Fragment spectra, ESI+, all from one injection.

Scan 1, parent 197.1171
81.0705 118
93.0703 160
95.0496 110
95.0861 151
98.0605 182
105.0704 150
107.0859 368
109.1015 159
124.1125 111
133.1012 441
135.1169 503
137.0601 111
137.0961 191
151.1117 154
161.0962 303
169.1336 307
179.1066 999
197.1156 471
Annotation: Tentatively Loliolide, CC1(C)CC(O)CC2(C)OC(=O)C=C12 (C11H16O3, [M+H]+). Class: Benzofurans. Confidence 0.55. Eluted at 14.9 min.
Structure candidates for C11H16O3 [M+H]+, most likely first: 0.55 Loliolide, CC1(C)CC(O)CC2(C)OC(=O)C=C12 | 0.45 none of these
Peak formulas, by exact mass: 81.0705 = C6H9+ | 93.0703 = C7H9+ | 95.0496 = C6H7O+ | 95.0861 = C7H11+ | 105.0704 = C8H9+ loss of C3H8O3 | 107.0859 = C8H11+ loss of C3H6O3 | 109.1015 = C8H13+ loss of C3H4O3 | 133.1012 = C10H13+ loss of CH2O2 + H2O | 135.1169 = C10H15+ loss of CH2O3 | 137.0601 = C8H9O2+ loss of C3H8O | 137.0961 = C9H13O+ loss of C2H4O2 | 151.1117 = C10H15O+ loss of CH2O2 | 161.0962 = C11H13O+ loss of 2 H2O | 179.1066 = C11H15O2+ loss of H2O | 197.1156 = C11H17O3+ precursor

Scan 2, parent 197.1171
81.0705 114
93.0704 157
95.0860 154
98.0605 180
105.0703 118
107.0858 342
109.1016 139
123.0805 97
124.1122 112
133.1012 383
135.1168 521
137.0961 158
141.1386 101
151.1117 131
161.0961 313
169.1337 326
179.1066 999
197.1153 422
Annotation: Tentatively Loliolide, CC1(C)CC(O)CC2(C)OC(=O)C=C12 (C11H16O3, [M+H]+). Class: Benzofurans. Confidence 0.55. Eluted at 14.5 min.
Structure candidates for C11H16O3 [M+H]+, most likely first: 0.55 Loliolide, CC1(C)CC(O)CC2(C)OC(=O)C=C12 | 0.45 none of these
Peak formulas, by exact mass: 81.0705 = C6H9+ | 93.0704 = C7H9+ | 95.0860 = C7H11+ | 105.0703 = C8H9+ loss of C3H8O3 | 107.0858 = C8H11+ loss of C3H6O3 | 109.1016 = C8H13+ loss of C3H4O3 | 123.0805 = C8H11O+ loss of C3H6O2 | 133.1012 = C10H13+ loss of CH2O2 + H2O | 135.1168 = C10H15+ loss of CH2O3 | 137.0961 = C9H13O+ loss of C2H4O2 | 151.1117 = C10H15O+ loss of CH2O2 | 161.0961 = C11H13O+ loss of 2 H2O | 179.1066 = C11H15O2+ loss of H2O | 197.1153 = C11H17O3+ precursor

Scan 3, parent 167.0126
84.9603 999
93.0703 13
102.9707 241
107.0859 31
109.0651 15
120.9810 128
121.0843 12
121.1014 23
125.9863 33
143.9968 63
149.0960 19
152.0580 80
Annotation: Likely inorganic or metal-containing ion. Confidence 0.80. Eluted at 15.0 min.

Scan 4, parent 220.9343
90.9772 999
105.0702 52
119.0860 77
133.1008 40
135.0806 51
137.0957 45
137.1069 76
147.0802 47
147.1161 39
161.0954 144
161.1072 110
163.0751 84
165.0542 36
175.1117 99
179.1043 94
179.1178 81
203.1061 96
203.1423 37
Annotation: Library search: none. No formula scored well. Eluted at 15.0 min.

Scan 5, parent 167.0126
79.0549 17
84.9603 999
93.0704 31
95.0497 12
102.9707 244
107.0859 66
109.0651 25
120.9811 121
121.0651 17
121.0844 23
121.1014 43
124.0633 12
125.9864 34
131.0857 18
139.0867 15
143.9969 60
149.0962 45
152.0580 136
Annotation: Likely inorganic or metal-containing ion. Confidence 0.80. Eluted at 14.0 min.

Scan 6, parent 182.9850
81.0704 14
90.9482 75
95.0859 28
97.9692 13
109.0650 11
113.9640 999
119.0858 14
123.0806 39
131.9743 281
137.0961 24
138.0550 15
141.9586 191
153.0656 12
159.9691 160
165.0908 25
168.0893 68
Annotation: Likely inorganic or metal-containing ion. Confidence 0.80. Eluted at 13.8 min.

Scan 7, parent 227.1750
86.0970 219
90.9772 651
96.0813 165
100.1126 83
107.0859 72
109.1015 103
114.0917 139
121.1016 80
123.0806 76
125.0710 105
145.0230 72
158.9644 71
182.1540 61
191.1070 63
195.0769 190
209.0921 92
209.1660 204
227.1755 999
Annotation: Tentative composition C12H23N2O2+. Confidence 0.62. Eluted at 13.8 min.
Structure candidates for C12H22N2O2 [M+H]+, most likely first: 0.10 1,8-diazacyclotetradeca-7,14-diene-7,14-diol, OC1=NCCCCCC(O)=NCCCCC1 | 0.90 none of these
Peak formulas, by exact mass: 86.0970 = C5H12N+ | 96.0813 = C6H10N+ | 100.1126 = C6H14N+ | 107.0859 = C8H11+ | 109.1015 = C8H13+ | 114.0917 = C6H12NO+ | 121.1016 = C9H13+ | 123.0806 = C8H11O+ | 125.0710 = C6H9N2O+ | 182.1540 = C11H20NO+ loss of CH3NO | 209.1660 = C12H21N2O+ loss of H2O | 227.1755 = C12H23N2O2+ precursor

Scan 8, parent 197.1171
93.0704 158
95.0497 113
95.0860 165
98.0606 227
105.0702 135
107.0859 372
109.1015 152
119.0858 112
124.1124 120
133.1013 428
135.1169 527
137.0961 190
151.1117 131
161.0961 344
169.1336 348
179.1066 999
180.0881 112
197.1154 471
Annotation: Tentatively Loliolide, CC1(C)CC(O)CC2(C)OC(=O)C=C12 (C11H16O3, [M+H]+). Class: Benzofurans. Confidence 0.55. Eluted at 13.7 min.
Structure candidates for C11H16O3 [M+H]+, most likely first: 0.55 Loliolide, CC1(C)CC(O)CC2(C)OC(=O)C=C12 | 0.45 none of these
Peak formulas, by exact mass: 93.0704 = C7H9+ | 95.0497 = C6H7O+ | 95.0860 = C7H11+ | 105.0702 = C8H9+ loss of C3H8O3 | 107.0859 = C8H11+ loss of C3H6O3 | 109.1015 = C8H13+ loss of C3H4O3 | 119.0858 = C9H11+ loss of C2H6O3 | 133.1013 = C10H13+ loss of CH2O2 + H2O | 135.1169 = C10H15+ loss of CH2O3 | 137.0961 = C9H13O+ loss of C2H4O2 | 151.1117 = C10H15O+ loss of CH2O2 | 161.0961 = C11H13O+ loss of 2 H2O | 179.1066 = C11H15O2+ loss of H2O | 197.1154 = C11H17O3+ precursor

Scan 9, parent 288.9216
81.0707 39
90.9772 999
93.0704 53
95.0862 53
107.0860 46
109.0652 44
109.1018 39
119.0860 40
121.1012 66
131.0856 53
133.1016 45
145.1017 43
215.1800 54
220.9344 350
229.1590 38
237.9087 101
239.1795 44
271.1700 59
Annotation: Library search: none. No formula scored well. Eluted at 14.6 min.

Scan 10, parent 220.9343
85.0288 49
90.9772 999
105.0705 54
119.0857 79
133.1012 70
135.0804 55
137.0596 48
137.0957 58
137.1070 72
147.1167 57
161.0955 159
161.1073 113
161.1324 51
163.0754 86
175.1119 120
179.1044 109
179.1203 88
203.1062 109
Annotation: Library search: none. No formula scored well. Eluted at 14.5 min.

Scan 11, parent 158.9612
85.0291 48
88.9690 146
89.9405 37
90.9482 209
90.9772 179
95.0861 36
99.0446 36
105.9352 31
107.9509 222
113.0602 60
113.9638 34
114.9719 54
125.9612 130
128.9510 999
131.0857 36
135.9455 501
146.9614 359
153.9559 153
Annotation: Likely inorganic or metal-containing ion. Confidence 0.80. Eluted at 14.8 min.

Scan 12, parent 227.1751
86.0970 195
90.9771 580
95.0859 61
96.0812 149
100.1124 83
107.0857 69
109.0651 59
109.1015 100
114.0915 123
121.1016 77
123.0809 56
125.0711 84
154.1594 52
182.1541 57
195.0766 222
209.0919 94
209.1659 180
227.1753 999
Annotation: Tentative composition C12H23N2O2+. Confidence 0.62. Eluted at 14.5 min.
Structure candidates for C12H22N2O2 [M+H]+, most likely first: 0.10 1,8-diazacyclotetradeca-7,14-diene-7,14-diol, OC1=NCCCCCC(O)=NCCCCC1 | 0.90 none of these
Peak formulas, by exact mass: 86.0970 = C5H12N+ | 95.0859 = C7H11+ | 96.0812 = C6H10N+ | 100.1124 = C6H14N+ | 107.0857 = C8H11+ | 109.0651 = C7H9O+ | 109.1015 = C8H13+ | 114.0915 = C6H12NO+ | 121.1016 = C9H13+ | 123.0809 = C8H11O+ | 125.0711 = C6H9N2O+ | 154.1594 = C10H20N+ loss of C2H3NO2 | 182.1541 = C11H20NO+ loss of CH3NO | 209.1659 = C12H21N2O+ loss of H2O | 227.1753 = C12H23N2O2+ precursor

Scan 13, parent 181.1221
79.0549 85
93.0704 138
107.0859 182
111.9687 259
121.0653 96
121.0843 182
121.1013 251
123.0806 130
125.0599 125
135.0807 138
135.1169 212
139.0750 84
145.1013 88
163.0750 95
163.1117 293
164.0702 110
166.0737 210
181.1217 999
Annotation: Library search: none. No formula scored well. Mass differences fit H2O to 163.1117, CH2O2 to 135.1169, C2H6O to 135.0807, C2H4O2 to 121.1013. Low-mass fragments fit 163.1117 C11H15O+, 135.1169 C10H15+, 135.0807 C9H11O+, 125.0599 C7H9O2+, 123.0806 C8H11O+, 121.1013 C9H13+, 121.0653 C8H9O+, 107.0859 C8H11+, 93.0704 C7H9+, 79.0549 C6H7+. Eluted at 14.9 min.

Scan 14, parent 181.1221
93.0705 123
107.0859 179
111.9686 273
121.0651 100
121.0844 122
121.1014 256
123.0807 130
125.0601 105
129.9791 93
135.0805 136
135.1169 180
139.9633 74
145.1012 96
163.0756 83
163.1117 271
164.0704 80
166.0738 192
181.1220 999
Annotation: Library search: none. No formula scored well. Mass differences fit H2O to 163.1117, CH2O2 to 135.1169, C2H6O to 135.0805, C2H4O2 to 121.1014. Low-mass fragments fit 163.1117 C11H15O+, 135.1169 C10H15+, 135.0805 C9H11O+, 125.0601 C7H9O2+, 123.0807 C8H11O+, 121.1014 C9H13+, 121.0651 C8H9O+, 107.0859 C8H11+, 93.0705 C7H9+. Eluted at 14.3 min.

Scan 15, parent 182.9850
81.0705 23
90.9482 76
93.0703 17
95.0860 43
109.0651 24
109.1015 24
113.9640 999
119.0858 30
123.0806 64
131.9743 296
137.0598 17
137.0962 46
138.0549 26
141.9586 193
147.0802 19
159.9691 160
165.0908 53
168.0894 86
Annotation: Likely iron adduct ion: FeC5H7N2O2+. This scan alone may not settle the call. Confidence 0.92. Eluted at 14.3 min.

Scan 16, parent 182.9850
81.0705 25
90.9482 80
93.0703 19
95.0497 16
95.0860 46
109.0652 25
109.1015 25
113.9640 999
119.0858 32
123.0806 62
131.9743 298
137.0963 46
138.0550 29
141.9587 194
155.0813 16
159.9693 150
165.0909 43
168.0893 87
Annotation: Likely iron adduct ion: FeC5H7N2O2+. This scan alone may not settle the call. Confidence 0.92. Eluted at 15.0 min.

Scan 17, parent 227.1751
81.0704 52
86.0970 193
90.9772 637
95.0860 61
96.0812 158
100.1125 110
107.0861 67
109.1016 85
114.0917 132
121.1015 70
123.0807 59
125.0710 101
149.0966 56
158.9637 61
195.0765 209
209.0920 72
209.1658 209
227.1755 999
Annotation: Tentative composition C12H23N2O2+. Confidence 0.62. Eluted at 15.0 min.
Structure candidates for C12H22N2O2 [M+H]+, most likely first: 0.10 1,8-diazacyclotetradeca-7,14-diene-7,14-diol, OC1=NCCCCCC(O)=NCCCCC1 | 0.90 none of these
Peak formulas, by exact mass: 81.0704 = C6H9+ | 86.0970 = C5H12N+ | 95.0860 = C7H11+ | 96.0812 = C6H10N+ | 100.1125 = C6H14N+ | 107.0861 = C8H11+ | 109.1016 = C8H13+ | 114.0917 = C6H12NO+ | 121.1015 = C9H13+ | 123.0807 = C8H11O+ | 125.0710 = C6H9N2O+ | 149.0966 = C10H13O+ loss of C2H10N2O | 209.1658 = C12H21N2O+ loss of H2O | 227.1755 = C12H23N2O2+ precursor

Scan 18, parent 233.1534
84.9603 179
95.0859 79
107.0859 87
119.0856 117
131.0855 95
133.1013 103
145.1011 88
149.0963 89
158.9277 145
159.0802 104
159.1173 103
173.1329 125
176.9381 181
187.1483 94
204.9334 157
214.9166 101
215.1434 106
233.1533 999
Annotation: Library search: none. No formula scored well. Mass differences fit H2O to 215.1434, CH2O2 to 187.1483, C2H4O2 to 173.1329. Low-mass fragments fit 173.1329 C13H17+, 159.1173 C12H15+, 149.0963 C10H13O+, 145.1011 C11H13+, 133.1013 C10H13+, 131.0855 C10H11+, 119.0856 C9H11+, 107.0859 C8H11+, 95.0859 C7H11+. Eluted at 14.1 min.

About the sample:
Species named by the depositors: Lingulodinium
Instrument: Q Exactive
Preparation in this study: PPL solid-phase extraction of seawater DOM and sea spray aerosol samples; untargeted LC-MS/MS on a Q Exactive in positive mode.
Run details: setting: coastal pier, red tide bloom; method: positive mode; material: seawater dissolved organic matter (PPL extracted)
Title: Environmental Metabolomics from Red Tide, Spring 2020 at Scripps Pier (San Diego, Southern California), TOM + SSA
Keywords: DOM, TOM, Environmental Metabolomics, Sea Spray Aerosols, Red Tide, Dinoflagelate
